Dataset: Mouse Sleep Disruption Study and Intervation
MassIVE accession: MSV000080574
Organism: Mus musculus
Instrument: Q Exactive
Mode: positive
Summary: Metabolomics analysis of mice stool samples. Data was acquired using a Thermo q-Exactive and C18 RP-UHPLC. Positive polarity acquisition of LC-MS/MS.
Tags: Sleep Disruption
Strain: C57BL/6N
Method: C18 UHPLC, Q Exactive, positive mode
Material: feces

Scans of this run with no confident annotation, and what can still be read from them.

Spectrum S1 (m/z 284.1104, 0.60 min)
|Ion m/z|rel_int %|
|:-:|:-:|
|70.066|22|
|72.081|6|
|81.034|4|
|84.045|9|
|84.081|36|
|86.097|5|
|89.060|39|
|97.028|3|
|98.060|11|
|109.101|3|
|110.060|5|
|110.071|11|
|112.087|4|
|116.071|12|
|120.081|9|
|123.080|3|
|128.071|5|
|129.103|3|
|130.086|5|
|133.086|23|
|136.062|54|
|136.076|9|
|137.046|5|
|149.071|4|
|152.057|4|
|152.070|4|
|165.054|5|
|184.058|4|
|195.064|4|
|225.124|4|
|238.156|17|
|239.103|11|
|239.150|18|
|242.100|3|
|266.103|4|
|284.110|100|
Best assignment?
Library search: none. No formula scored well. Fragments with one fitting formula: 120.081 C8H10N+, 116.071 C5H10NO2+, 109.101 C8H13+, 89.060 C4H9O2+, 86.097 C5H12N+, 84.081 C5H10N+, 84.045 C4H6NO+, 72.081 C4H10N+, 70.066 C4H8N+. Commonly read as 120.081 (phenylalanine immonium), 89.060 (polyethylene glycol unit), 84.081 (lysine or pipecolate immonium), though other structures fit.

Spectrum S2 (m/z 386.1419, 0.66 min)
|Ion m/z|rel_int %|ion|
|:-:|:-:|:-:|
|60.045|5|C2H6NO+|
|70.066|32|C4H8N+|
|72.081|12|C4H10N+|
|84.045|7|C4H6NO+|
|84.081|26|C5H10N+|
|85.029|5|C4H5O2+|
|86.097|9|C5H12N+|
|110.072|11||
|116.071|14|C5H10NO2+|
|118.141|6||
|140.069|36|C5H11NNaO2+|
|142.991|6||
|178.123|6|C11H16NO+|
|185.092|10||
|187.109|6|C11H16NaO+ (loss of C4H9NO8)|
|194.080|9||
|195.149|33||
|215.140|8|C13H20NaO+ (loss of C2H5NO8)|
|217.119|23|C12H18NaO2+ (loss of C3H7NO7)|
|252.073|9|C8H14NO8+ (loss of C7H11NaO)|
|253.076|24||
|287.073|9|C10H16NaO8+ (loss of C5H9NO)|
|386.144|100|C15H25NNaO9+ (precursor)|
What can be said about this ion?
Tentative composition C15H25NNaO9+. Another ion of the same compound would help confirm this. Confidence 0.74.

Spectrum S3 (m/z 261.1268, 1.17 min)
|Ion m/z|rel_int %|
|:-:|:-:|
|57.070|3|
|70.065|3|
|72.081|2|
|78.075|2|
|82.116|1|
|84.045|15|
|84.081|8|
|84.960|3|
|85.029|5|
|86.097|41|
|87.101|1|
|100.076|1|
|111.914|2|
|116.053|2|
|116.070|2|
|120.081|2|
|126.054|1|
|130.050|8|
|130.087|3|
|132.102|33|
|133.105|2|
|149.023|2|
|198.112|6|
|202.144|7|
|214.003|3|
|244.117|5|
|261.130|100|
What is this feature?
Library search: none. Candidate ion formulas, none certain: C11H21N2O3S+ (83% of fragment height). If right, neutral C11H20N2O3S, [M+H]+. Under C11H21N2O3S+: main product ions: 202.144 C10H20NO3+, 198.112 C10H16NO3+, 132.102 C6H14NO2+, 130.087 C6H12NO2+, 130.050 C5H8NO3+, 116.070 C5H10NO2+, 116.053 C5H10NS+, 86.097 C5H12N+, 85.029 C4H5O2+, 84.081 C5H10N+, 84.045 C4H6NO+, 72.081 C4H10N+, 70.065 C4H8N+, 57.070 C4H9+.

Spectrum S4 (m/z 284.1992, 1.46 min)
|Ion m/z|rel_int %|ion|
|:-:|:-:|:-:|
|67.055|2||
|69.070|4|C5H9+|
|70.066|9|C4H8N+|
|72.081|5|C4H10N+|
|73.029|5|C3H5O2+|
|81.070|3|C6H9+|
|84.081|19|C5H10N+|
|86.097|4|C5H12N+ (loss of C9H14N2O3)|
|87.044|2|C4H7O2+ (loss of C10H19N3O)|
|89.060|45||
|95.061|5|C5H7N2+ (loss of C9H19NO3)|
|101.060|2||
|110.072|59|C5H8N3+ (loss of C9H18O3)|
|112.087|4|C5H10N3+ (loss of C9H16O3)|
|116.071|5|C5H10NO2+ (loss of C9H16N2O)|
|133.086|23||
|136.075|2|C8H10NO+ (loss of C6H16N2O2)|
|152.057|4||
|156.077|25|C6H10N3O2+ (loss of C8H16O)|
|177.112|3||
|181.050|10||
|225.076|58||
|226.081|4||
|238.192|37|C13H24N3O+ (loss of CH2O2)|
|239.022|3||
|239.150|25|C13H21NO3+•|
|239.196|4||
|266.175|2||
|284.197|100|C14H26N3O3+ (precursor)|
Which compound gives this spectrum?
C14H26N3O3+; most likely C14H25N3O3 as [M+H]+. No structure assigned. Confidence 0.71.

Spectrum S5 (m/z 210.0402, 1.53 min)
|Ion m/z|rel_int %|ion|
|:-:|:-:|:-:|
|59.050|9||
|67.055|3||
|69.070|8||
|70.066|9||
|71.049|3||
|81.070|3||
|84.081|4||
|84.960|8||
|86.097|7||
|87.044|7||
|89.060|4||
|91.054|4||
|95.050|12|C6H7O+ (loss of C3HNO4)|
|96.044|20|C5H6NO+ (loss of C4H2O4)|
|105.034|30|C7H5O+ (loss of C2H3NO4)|
|107.086|3||
|118.050|7||
|119.049|4||
|119.086|3||
|120.081|7||
|133.101|3||
|147.044|8||
|147.117|3||
|149.060|65||
|149.096|3||
|150.066|7||
|152.007|8||
|164.035|9|C8H6NO3+ (loss of CH2O2)|
|164.071|7||
|164.107|10||
|168.077|11||
|182.045|100|C8H8NO4+ (loss of CO)|
|183.049|8||
|186.965|4||
|192.103|7||
|210.040|89|C9H8NO5+ (precursor)|
What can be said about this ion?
Tentative composition C9H8NO5+. Confidence 0.55.

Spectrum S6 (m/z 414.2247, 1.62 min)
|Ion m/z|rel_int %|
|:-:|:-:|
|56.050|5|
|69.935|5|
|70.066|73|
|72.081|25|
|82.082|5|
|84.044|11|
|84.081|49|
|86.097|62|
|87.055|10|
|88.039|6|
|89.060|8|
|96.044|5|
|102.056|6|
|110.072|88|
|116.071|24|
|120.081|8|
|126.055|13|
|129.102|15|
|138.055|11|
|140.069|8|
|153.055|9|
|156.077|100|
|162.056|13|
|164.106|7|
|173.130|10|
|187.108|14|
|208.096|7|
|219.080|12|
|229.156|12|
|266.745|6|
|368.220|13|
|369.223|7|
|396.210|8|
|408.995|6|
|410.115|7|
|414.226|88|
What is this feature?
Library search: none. Candidate ion formulas, none certain: C19H32N3O7+ (100% of fragment height). If right, neutral C19H31N3O7, [M+H]+. Under C19H32N3O7+: fragment formulas: 396.210 C19H30N3O6+, 368.220 C18H30N3O5+, 229.156 C11H21N2O3+, 219.080 C16H11O+, 208.096 C11H14NO3+, 187.108 C8H15N2O3+, 173.130 C8H17N2O2+, 164.106 C10H14NO+, 162.056 C9H8NO2+, 156.077 C6H10N3O2+, 153.055 C8H9O3+, 138.055 C7H8NO2+, 129.102 C6H13N2O+, 126.055 C6H8NO2+, 120.081 C8H10N+, 116.071 C5H10NO2+, 110.072 C5H8N3+, 102.056 C4H8NO2+, 96.044 C5H6NO+, 89.060 C4H9O2+, 88.039 C3H6NO2+, 87.055 C3H7N2O+, 86.097 C5H12N+, 84.081 C5H10N+, 84.044 C4H6NO+, 72.081 C4H10N+, 70.066 C4H8N+, 56.050 C3H6N+. Mass differences fit CH2O2 to 368.220.

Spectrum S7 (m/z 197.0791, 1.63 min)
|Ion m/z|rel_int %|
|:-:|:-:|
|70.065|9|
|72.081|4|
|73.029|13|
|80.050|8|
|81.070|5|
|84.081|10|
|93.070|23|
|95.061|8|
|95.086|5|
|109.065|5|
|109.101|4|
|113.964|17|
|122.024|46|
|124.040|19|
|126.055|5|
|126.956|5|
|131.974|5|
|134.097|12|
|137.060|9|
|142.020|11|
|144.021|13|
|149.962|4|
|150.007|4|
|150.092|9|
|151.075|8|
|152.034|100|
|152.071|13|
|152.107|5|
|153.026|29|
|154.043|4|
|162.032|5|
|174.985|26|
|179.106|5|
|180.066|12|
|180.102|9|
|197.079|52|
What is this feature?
Tentative composition C8H14NaO4+. The call may need more than this one scan. Some main peaks are unassigned, so the spectrum may be mixed.

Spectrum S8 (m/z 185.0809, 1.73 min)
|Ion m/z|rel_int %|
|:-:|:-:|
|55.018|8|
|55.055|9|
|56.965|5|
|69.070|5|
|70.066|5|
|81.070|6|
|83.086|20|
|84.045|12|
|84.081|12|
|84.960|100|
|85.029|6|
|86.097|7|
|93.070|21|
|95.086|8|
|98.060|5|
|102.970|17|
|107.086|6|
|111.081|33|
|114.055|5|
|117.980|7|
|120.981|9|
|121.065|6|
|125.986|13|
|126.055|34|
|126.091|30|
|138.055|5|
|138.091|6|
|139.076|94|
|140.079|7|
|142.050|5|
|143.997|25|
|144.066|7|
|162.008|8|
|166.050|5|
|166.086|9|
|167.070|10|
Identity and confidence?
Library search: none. No formula scored well. Mass differences fit CH2O2 to 139.076, C2H2O3 to 111.081. Fragments with one fitting formula: 144.066 C6H10NO3+, 142.050 C6H8NO3+, 107.086 C8H11+, 95.086 C7H11+, 93.070 C7H9+, 85.029 C4H5O2+, 83.086 C6H11+, 81.070 C6H9+, 69.070 C5H9+, 55.055 C4H7+, 55.018 C3H3O+.

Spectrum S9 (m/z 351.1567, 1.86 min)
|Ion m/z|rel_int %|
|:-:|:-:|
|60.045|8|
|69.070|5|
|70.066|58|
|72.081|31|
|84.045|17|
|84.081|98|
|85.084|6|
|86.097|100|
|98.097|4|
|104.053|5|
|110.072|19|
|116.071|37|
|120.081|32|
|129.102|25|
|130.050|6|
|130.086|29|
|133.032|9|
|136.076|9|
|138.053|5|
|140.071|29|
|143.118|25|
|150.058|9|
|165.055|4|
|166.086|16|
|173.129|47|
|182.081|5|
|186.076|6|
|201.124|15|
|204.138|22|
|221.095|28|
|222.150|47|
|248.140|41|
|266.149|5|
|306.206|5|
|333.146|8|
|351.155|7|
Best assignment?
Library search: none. Candidate ion formulas, none certain: C17H23N2O6+ (97% of fragment height). Fragments with one fitting formula: 130.050 C5H8NO3+, 120.081 C8H10N+, 116.071 C5H10NO2+, 86.097 C5H12N+, 84.081 C5H10N+, 84.045 C4H6NO+, 72.081 C4H10N+, 70.066 C4H8N+, 69.070 C5H9+, 60.045 C2H6NO+. Commonly read as 120.081 (phenylalanine immonium), 86.097 (leucine or isoleucine immonium), 84.081 (lysine or pipecolate immonium), though other structures fit.

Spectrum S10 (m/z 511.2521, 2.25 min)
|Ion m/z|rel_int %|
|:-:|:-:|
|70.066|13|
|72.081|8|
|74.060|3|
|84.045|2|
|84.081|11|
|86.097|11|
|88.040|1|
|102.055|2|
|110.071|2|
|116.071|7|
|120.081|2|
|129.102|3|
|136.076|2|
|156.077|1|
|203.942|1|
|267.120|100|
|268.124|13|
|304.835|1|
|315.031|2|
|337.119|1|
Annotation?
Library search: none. No formula scored well. Fragments with one fitting formula: 116.071 C5H10NO2+, 86.097 C5H12N+, 84.081 C5H10N+, 72.081 C4H10N+, 70.066 C4H8N+.

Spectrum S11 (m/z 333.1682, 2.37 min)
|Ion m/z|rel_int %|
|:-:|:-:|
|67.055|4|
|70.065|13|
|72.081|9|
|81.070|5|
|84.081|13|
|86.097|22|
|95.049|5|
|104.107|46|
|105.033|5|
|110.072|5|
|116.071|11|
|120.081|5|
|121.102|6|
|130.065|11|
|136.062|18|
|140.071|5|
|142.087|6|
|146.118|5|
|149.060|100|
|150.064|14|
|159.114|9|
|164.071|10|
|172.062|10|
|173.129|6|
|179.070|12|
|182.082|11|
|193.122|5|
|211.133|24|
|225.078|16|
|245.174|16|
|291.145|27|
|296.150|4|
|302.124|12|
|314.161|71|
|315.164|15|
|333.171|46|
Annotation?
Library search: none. No formula scored well. Mass differences fit CH5N to 302.124. Fragments with one fitting formula: 130.065 C9H8N+, 120.081 C8H10N+, 116.071 C5H10NO2+, 104.107 C5H14NO+, 86.097 C5H12N+, 84.081 C5H10N+, 72.081 C4H10N+, 70.065 C4H8N+. Commonly read as 104.107 (choline), 86.097 (leucine or isoleucine immonium), though other structures fit.

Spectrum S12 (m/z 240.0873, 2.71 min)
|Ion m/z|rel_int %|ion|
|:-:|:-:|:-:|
|55.055|5|C4H7+ (loss of C7H7NO5)|
|67.055|4|C5H7+ (loss of C6H7NO5)|
|69.070|5|C5H9+ (loss of C6H5NO5)|
|73.029|3||
|79.054|3||
|81.070|6|C6H9+ (loss of C5H5NO5)|
|83.086|5|C6H11+ (loss of C5H3NO5)|
|84.081|5|C5H10N+ (loss of C6H4O5)|
|89.060|27|C4H9O2+ (loss of C7H5NO3)|
|93.070|4||
|95.086|6|C7H11+ (loss of C4H3NO5)|
|105.034|6|C7H5O+ (loss of C4H9NO4)|
|106.065|9|C7H8N+ (loss of C4H6O5)|
|107.049|14|C7H7O+ (loss of C4H7NO4)|
|109.101|3||
|119.086|4|C9H11+ (loss of C2H3NO5)|
|121.101|7||
|122.096|5|C8H12N+ (loss of C3H2O5)|
|123.081|6|C8H11O+ (loss of C3H3NO4)|
|133.086|9||
|133.101|4|C10H13+ (loss of CHNO5)|
|150.092|74|C9H12NO+ (loss of C2H2O4)|
|151.095|8||
|163.075|7|C10H11O2+ (loss of CH3NO3)|
|173.149|11||
|175.028|22|C9H5NO3+•|
|178.047|16||
|178.087|22|C10H12NO2+ (loss of CH2O3)|
|187.052|30||
|187.147|8||
|193.038|7||
|194.081|100|C10H12NO3+ (loss of CH2O2)|
|195.085|14||
|195.123|7||
|196.057|8||
|211.076|30||
Best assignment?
C11H14NO5+; most likely C11H13NO5 as [M+H]+. No structure assigned. Confidence 0.81.
Structure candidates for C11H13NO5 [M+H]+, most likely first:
- 2-[(carboxymethyl)(methyl)amino]-5-methoxybenzoic acid, COc1ccc(N(C)CC(=O)O)c(C(=O)O)c1 32%
- something else 68%

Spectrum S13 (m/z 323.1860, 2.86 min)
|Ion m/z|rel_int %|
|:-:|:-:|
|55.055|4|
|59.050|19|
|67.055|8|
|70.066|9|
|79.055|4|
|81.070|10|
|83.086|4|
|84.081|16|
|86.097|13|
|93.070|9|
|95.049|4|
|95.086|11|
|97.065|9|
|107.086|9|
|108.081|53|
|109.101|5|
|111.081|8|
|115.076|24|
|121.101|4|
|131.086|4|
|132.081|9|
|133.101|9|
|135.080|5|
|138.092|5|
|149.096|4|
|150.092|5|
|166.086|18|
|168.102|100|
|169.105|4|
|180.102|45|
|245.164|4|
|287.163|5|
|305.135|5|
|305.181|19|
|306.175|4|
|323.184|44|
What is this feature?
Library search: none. No formula scored well. Fragments with one fitting formula: 133.101 C10H13+, 132.081 C9H10N+, 109.101 C8H13+, 108.081 C7H10N+, 107.086 C8H11+, 95.086 C7H11+, 93.070 C7H9+, 86.097 C5H12N+, 84.081 C5H10N+, 81.070 C6H9+, 70.066 C4H8N+, 67.055 C5H7+, 59.050 C3H7O+. Commonly read as 84.081 (lysine or pipecolate immonium), though other structures fit.

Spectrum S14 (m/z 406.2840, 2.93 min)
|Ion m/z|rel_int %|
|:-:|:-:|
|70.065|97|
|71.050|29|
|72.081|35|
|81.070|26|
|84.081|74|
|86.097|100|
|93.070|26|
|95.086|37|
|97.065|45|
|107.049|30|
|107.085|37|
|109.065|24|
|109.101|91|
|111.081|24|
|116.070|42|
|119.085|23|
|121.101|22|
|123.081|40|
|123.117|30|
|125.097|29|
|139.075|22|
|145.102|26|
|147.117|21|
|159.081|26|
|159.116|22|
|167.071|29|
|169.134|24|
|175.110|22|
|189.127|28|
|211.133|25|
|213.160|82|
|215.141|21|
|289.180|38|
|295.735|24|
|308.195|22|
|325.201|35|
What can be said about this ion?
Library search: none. No formula scored well. Fragments with one fitting formula: 147.117 C11H15+, 145.102 C11H13+, 123.117 C9H15+, 116.070 C5H10NO2+, 109.101 C8H13+, 107.085 C8H11+, 95.086 C7H11+, 93.070 C7H9+, 86.097 C5H12N+, 84.081 C5H10N+, 81.070 C6H9+, 72.081 C4H10N+, 70.065 C4H8N+. Commonly read as 86.097 (leucine or isoleucine immonium), 84.081 (lysine or pipecolate immonium), 70.065 (proline immonium), though other structures fit.

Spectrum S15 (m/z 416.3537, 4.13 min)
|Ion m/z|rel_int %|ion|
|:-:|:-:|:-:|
|67.055|1|C5H7+|
|70.066|3|C4H8N+|
|79.055|1|C6H7+|
|81.070|3|C6H9+|
|93.070|2|C7H9+|
|95.086|4|C7H11+|
|97.101|1|C7H13+|
|107.086|2|C8H11+|
|109.101|2|C8H13+|
|118.086|13|C5H12NO2+|
|119.090|4||
|121.101|1||
|124.112|1|C8H14N+|
|126.128|3|C8H16N+|
|131.086|1|C10H11+|
|133.101|1|C10H13+|
|135.117|2|C10H15+|
|145.101|3|C11H13+|
|147.117|4|C11H15+|
|151.112|1|C10H15O+|
|159.117|3|C12H15+|
|161.133|8|C12H17+|
|167.070|1||
|173.133|1|C13H17+|
|199.148|1|C15H19+|
|230.122|1||
|255.211|6|C19H27+ (loss of C8H19NO2)|
|256.214|1||
|273.221|7|C19H29O+ (loss of C8H17NO)|
|274.225|1||
|345.209|1||
|363.216|1||
|397.309|2||
|398.344|7|C27H44NO+ (loss of H2O)|
|399.345|2||
|416.353|100|C27H46NO2+ (precursor)|
What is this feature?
[M+H]+ of C27H45NO2, probably Tomatidine, CC1CCC2(NC1)OC1CC3C4CCC5CC(O)CCC5(C)C4CCC3(C)C1C2C. Confidence 0.79.
Structure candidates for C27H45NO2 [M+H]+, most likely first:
- Tomatidine, CC1CCC2(NC1)OC1CC3C4CCC5CC(O)CCC5(C)C4CCC3(C)C1C2C 79%
- something else 21%

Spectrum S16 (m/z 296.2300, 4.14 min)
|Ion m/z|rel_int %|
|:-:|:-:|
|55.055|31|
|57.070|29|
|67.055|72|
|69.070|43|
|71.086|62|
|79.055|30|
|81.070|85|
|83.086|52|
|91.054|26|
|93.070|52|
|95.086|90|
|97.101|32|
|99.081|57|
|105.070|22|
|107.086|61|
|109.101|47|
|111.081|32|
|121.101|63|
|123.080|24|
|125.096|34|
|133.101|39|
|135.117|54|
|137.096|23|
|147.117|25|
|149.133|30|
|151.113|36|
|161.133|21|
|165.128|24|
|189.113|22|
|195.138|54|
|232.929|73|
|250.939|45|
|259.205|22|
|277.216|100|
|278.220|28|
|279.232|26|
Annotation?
Tentatively the lipid FA 18:3;O (C18H30O3, [M+H]+). The selected precursor is its M+1 isotope peak. Confidence 0.64.

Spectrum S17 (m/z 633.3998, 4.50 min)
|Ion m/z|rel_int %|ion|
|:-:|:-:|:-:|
|67.054|5|C5H7+|
|71.992|6||
|81.070|28|C6H9+|
|93.070|8|C7H9+|
|95.086|12|C7H11+|
|103.905|5||
|107.086|10|C8H11+|
|109.101|33|C8H13+|
|119.086|12|C9H11+|
|121.101|14||
|123.116|6|C9H15+|
|133.101|10|C10H13+|
|135.117|11|C10H15+|
|139.111|8|C9H15O+|
|140.068|46||
|149.133|9|C11H17+|
|161.133|11|C12H17+|
|162.022|14||
|173.095|8|C12H13O+|
|173.133|9|C13H17+|
|175.148|14|C13H19+|
|179.049|35|C13H7O+|
|187.148|7|C14H19+|
|189.164|13|C14H21+|
|227.122|7||
|245.189|8|C17H25O+|
|302.219|10||
|444.311|28||
|462.321|100||
|474.490|8||
|541.770|7||
|566.310|8||
|580.601|7||
What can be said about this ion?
Tentative composition C36H57O9+. A better scan would help confirm this. Confidence 0.83.
